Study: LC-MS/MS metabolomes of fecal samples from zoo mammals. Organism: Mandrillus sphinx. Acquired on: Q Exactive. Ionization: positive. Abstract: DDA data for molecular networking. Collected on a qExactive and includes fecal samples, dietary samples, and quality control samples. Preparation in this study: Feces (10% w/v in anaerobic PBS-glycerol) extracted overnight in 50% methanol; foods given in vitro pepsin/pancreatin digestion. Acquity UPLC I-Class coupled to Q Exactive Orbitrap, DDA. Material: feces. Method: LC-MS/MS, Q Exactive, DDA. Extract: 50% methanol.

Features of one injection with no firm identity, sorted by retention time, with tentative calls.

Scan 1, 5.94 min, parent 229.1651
strong (>30%): 164.9847 115.0866 [C5H11N2O+]
medium (5-30%): 209.0600 188.0007 113.9636
weak (<5%): 205.9876 187.0170 174.9922 165.0068 163.9415 155.0294 135.0228 116.9637 90.9480
Annotation?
The ion is C10H21N4O2+. This scan alone may not settle the call. Confidence 0.97.

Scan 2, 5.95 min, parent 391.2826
strong (>30%): 391.2864 [C24H39O4+ (precursor)] 355.2621 [C24H35O2+] 159.1173 [C12H15+] 149.0235 [C8H5O3+]
medium (5-30%): 373.2711 372.2605 354.2505 337.2515 [C24H33O+] 336.2403 327.2675 [C23H35O+] 319.2406 309.2567 [C23H33+] 213.1656 185.1325 [C14H17+] 161.1326 [C12H17+] 147.1166 [C11H15+] 145.1017 [C11H13+] 133.1016 [C10H13+] 123.0445 [C7H7O2+] 121.1012 [C9H13+] 95.0854 [C7H11+] 71.0856 [C5H11+]
Which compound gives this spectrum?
[M+H]+ of C24H38O4; probably 12-Ketolithocholic acid, CC(CCC(=O)O)C1CCC2C3CCC4CC(O)CCC4(C)C3CC(=O)C12C or a near isomer. Class: Steroids and steroid derivatives. Confidence 0.73.
Structure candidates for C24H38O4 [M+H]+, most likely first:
12-Ketolithocholic acid, CC(CCC(=O)O)C1CCC2C3CCC4CC(O)CCC4(C)C3CC(=O)C12C: 0.28
3beta-Hydroxy-11-oxo-5beta-cholan-24-oic Acid, CC(CCC(=O)O)C1CCC2C3CCC4CC(O)CCC4(C)C3C(=O)CC12C: 0.12
3alpha,7beta-Dihydroxy-5beta-chol-22-en-24-oic Acid, CC(C=CC(=O)O)C1CCC2C3C(O)CC4CC(O)CCC4(C)C3CCC12C: 0.06
7beta-Hydroxy-12-oxo-5beta-cholan-24-oic Acid, CC(CCC(=O)O)C1CCC2C3C(O)CC4CCCCC4(C)C3CC(=O)C12C: 0.05
not listed: 0.49

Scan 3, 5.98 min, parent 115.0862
strong (>30%): 115.0866 [C5H11N2O+ (precursor)]
medium (5-30%): 87.0917 [C4H11N2+] 58.0654 [C3H8N+]
weak (<5%): 56.0498 [C3H6N+]
What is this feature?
[M+H]+ of C5H10N2O; best candidate, uncertain: 1,3-Dimethyl-2-imidazolidinone, CN1CCN(C)C1=O. Confidence 0.68.
Structure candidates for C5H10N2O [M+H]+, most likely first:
1,3-Dimethyl-2-imidazolidinone, CN1CCN(C)C1=O: 0.68
1-methylpiperazin-2-one, CN1CCNCC1=O: 0.07
not listed: 0.25

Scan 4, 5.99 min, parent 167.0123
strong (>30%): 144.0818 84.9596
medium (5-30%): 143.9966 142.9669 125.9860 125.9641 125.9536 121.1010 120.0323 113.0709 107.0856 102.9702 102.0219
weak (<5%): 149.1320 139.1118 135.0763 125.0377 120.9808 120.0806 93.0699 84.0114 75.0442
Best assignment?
Probably not a sample metabolite as such: calcium adduct ion, CaC5H7N2O2+. Confidence 0.60.

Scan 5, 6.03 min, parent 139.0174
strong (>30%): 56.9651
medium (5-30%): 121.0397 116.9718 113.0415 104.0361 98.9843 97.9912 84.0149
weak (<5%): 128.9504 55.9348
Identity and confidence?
Probably not a sample metabolite as such: calcium adduct ion, CaC4H7N2O+. Confidence 0.92.

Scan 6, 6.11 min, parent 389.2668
strong (>30%): 371.2572 [C24H35O3+] 353.2459 335.2362 [C24H31O+] 329.2458 325.2513 221.1532 [C14H21O2+] 147.1168 [C11H15+] 107.0854 [C8H11+] 95.0854 [C7H11+]
medium (5-30%): 389.2669 [C24H37O4+ (precursor)] 261.1849 [C17H25O2+] 247.1693 [C16H23O2+] 207.1380 [C13H19O2+] 203.1427 [C14H19O+] 173.1324 [C13H17+] 161.1324 [C12H17+] 159.1171 [C12H15+] 153.0909 [C9H13O2+] 133.1013 [C10H13+] 121.1012 [C9H13+] 109.1012 [C8H13+] 81.0698 [C6H9+]
Annotation?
The ion is C24H37O4+. Confidence 0.99.

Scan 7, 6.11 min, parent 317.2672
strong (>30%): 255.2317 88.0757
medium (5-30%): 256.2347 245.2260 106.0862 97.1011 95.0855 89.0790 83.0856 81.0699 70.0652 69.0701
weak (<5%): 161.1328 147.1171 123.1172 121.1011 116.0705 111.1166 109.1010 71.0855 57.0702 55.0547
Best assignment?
Small ions: 106.0862 C4H12NO2+, 97.1011 C7H13+, 95.0855 C7H11+, 88.0757 C4H10NO+, 83.0856 C6H11+, 81.0699 C6H9+, 70.0652 C4H8N+, 69.0701 C5H9+.

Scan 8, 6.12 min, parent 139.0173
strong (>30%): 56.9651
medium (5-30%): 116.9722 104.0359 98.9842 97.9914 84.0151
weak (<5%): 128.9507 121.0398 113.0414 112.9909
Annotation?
Probably not a sample metabolite as such: calcium adduct ion, CaC4H7N2O+. Confidence 0.92.

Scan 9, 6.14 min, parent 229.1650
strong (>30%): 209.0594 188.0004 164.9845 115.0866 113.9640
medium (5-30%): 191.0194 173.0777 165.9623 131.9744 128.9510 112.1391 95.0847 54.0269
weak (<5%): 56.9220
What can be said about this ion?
The ion is C10H21N4O2+. This scan alone may not settle the call.

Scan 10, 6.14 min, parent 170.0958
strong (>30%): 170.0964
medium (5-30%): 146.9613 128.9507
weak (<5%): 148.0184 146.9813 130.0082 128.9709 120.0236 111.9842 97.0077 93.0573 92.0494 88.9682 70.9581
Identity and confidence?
Ion formula probably C12H12N+.

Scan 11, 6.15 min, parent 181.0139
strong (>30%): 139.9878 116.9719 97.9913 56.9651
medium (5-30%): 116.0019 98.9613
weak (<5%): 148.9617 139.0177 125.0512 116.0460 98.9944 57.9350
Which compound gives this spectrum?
Reads as inorganic or metal-containing ion. Confidence 0.80.

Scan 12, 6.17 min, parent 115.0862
strong (>30%): 115.0866 [C5H11N2O+ (precursor)]
medium (5-30%): 87.0917 [C4H11N2+] 58.0654 [C3H8N+]
weak (<5%): 56.0498 [C3H6N+]
Best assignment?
Ion C5H11N2O+, likely [M+H]+ of C5H10N2O; structure open. Confidence 0.90.
Structure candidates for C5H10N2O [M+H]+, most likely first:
1,3-Dimethyl-2-imidazolidinone, CN1CCN(C)C1=O: 0.34
1-methylpiperazin-2-one, CN1CCNCC1=O: 0.07
not listed: 0.59

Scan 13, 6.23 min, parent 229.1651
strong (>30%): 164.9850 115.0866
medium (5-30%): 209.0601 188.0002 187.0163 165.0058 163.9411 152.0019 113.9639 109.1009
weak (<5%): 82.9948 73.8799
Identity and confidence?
The ion is C10H21N4O2+.

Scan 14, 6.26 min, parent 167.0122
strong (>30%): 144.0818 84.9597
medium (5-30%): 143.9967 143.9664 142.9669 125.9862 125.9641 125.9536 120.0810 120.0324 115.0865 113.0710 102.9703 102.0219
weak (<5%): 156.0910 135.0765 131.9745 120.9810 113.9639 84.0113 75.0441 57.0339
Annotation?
Probably not a sample metabolite as such: calcium adduct ion, CaC5H7N2O2+. Confidence 0.60.

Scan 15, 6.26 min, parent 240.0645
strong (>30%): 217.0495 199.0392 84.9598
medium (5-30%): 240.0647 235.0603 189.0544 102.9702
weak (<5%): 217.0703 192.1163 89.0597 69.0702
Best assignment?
Probably not a sample metabolite as such: calcium adduct ion, CaC8H14N3O3+. Confidence 0.84.

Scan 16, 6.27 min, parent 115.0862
strong (>30%): 115.0866 [C5H11N2O+ (precursor)]
medium (5-30%): 87.0917 [C4H11N2+] 58.0654 [C3H8N+]
weak (<5%): 56.0498 [C3H6N+]
Identity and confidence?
Ion C5H11N2O+, likely [M+H]+ of C5H10N2O; structure open. Confidence 0.90.
Structure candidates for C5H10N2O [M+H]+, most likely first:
1,3-Dimethyl-2-imidazolidinone, CN1CCN(C)C1=O: 0.34
1-methylpiperazin-2-one, CN1CCNCC1=O: 0.07
not listed: 0.59

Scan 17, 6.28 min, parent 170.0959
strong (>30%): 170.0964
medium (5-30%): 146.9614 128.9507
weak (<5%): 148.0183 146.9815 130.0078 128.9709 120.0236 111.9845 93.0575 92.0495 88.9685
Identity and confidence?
Ion formula probably C12H12N+.

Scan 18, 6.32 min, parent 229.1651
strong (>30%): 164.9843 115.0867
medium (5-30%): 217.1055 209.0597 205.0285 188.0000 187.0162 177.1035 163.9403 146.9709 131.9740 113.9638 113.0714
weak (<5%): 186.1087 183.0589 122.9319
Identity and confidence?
The ion is C10H21N4O2+.

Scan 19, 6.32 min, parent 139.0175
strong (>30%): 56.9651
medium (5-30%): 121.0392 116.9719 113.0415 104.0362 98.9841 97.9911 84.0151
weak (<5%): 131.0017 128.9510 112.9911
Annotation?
Probably not a sample metabolite as such: calcium adduct ion, CaC4H7N2O+. Confidence 0.92.

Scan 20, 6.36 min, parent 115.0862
strong (>30%): 115.0865 [C5H11N2O+ (precursor)]
medium (5-30%): 87.0916 [C4H11N2+] 58.0654 [C3H8N+]
weak (<5%): 56.0498 [C3H6N+]
What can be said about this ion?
Ion C5H11N2O+, likely [M+H]+ of C5H10N2O; structure open. Confidence 0.90.
Structure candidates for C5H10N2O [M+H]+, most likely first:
1,3-Dimethyl-2-imidazolidinone, CN1CCN(C)C1=O: 0.34
1-methylpiperazin-2-one, CN1CCNCC1=O: 0.07
not listed: 0.59

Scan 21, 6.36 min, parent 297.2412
strong (>30%): 279.2316 [C18H31O2+] 261.2209 [C18H29O+] 147.1166 [C11H15+] 139.1116 [C9H15O+] 123.1168 [C9H15+] 121.1012 [C9H13+] 109.1012 [C8H13+] 99.0803 [C6H11O+] 95.0855 [C7H11+] 81.0699 [C6H9+] 71.0856 [C5H11+] 69.0700 [C5H9+] 67.0544 [C5H7+]
medium (5-30%): 243.2112 [C18H27+] 149.1325 [C11H17+] 135.1169 [C10H15+] 133.1008 [C10H13+] 107.0855 [C8H11+] 97.1011 [C7H13+] 97.0646 [C6H9O+] 93.0699 [C7H9+] 71.0491 [C4H7O+]
Best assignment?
Tentatively the lipid FA 18:1;O2 (C18H34O4, [M+H-H2O]+). Confidence 0.54.

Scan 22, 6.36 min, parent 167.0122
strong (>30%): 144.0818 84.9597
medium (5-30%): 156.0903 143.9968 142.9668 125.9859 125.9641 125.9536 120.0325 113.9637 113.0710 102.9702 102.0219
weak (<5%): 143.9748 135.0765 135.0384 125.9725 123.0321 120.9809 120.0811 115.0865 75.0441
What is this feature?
Probably not a sample metabolite as such: calcium adduct ion, CaC5H7N2O2+. Confidence 0.60.
